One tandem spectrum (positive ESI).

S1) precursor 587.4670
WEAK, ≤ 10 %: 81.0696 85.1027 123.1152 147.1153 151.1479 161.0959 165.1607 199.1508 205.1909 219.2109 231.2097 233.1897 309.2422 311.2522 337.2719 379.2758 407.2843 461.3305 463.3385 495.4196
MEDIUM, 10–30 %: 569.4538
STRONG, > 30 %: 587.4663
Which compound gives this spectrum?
Ion formula probably C37H63O5+. (p = 0.82). Elutes at 6.4 min.
Annotated peaks: 587.4663: C37H63O5+ (precursor); 569.4538: C37H61O4+ (H2O lost); 495.4196: C34H55O2+ (C3H8O3 lost); 463.3385: C28H47O5+; 337.2719: C21H37O3+; 309.2422: C19H33O3+; 233.1897: C16H25O+; 231.2097: C17H27+; 219.2109: C16H27+; 161.0959: C11H13O+; 151.1479: C11H19+; 147.1153: C11H15+; 81.0696: C6H9+
Possible structures for C37H62O5 [M+H]+ (probability): CCCCCCC12CCC3(C)C4C(O)CC5(O)OCC4(CCC3C1(C)CCC1(C)CCC(C)(C(=O)O)CC12)C5CCC, p=10%; other, p=90%

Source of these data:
Species: Thapsia garganica
Preparation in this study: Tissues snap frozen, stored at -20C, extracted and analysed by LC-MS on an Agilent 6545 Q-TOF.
Project: Thapsia Chemical Defense
